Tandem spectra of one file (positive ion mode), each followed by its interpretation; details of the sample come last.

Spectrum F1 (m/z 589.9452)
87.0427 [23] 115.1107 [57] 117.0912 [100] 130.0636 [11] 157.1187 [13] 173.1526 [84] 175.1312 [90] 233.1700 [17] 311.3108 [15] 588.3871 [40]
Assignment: Fragments with one fitting formula: 117.0912 C6H13O2+. tR 522 s.

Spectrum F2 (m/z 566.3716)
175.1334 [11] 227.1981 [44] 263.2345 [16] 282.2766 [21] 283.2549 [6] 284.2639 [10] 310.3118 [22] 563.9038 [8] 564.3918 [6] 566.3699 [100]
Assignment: Not annotated. tR 521 s.

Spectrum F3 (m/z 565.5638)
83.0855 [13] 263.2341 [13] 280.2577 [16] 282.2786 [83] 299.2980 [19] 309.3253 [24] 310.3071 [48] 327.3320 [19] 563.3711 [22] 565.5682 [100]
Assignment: Ion formula probably C36H73N2O2+. A better scan would help confirm this. tR 528 s.

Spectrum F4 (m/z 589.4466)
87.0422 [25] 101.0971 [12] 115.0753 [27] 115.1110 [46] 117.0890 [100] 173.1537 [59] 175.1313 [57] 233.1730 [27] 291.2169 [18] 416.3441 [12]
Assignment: Ion formula probably C36H61O6+. A better scan would help confirm this. tR 523 s.

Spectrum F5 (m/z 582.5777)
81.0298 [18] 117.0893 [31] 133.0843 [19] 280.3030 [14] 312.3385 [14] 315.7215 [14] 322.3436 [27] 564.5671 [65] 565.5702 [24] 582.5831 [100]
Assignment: Ion formula probably C37H76NO3+. A better scan would help confirm this. tR 527 s.

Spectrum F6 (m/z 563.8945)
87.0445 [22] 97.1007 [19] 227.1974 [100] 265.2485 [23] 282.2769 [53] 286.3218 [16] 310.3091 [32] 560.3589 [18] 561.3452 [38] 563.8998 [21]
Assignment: Fragments with one fitting formula: 97.1007 C7H13+, 87.0445 C4H7O2+. tR 520 s.

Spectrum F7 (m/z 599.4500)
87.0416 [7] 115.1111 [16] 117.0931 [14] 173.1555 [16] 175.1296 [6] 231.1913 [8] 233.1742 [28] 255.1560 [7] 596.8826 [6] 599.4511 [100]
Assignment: Ion formula probably C32H64NaO8+. A better scan would help confirm this. tR 521 s.

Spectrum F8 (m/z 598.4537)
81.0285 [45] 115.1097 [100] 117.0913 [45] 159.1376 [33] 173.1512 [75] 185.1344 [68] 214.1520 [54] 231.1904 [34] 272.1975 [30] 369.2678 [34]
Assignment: Ion formula probably C30H64NO10+. A better scan would help confirm this. tR 523 s.

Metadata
Species: Homo sapiens
Mass spectrometer: maXis
Study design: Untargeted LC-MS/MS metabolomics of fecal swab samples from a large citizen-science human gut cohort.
Material: feces
Extract: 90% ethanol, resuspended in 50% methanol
Dataset: AmericanGut3K dataset
Tags: Fecal
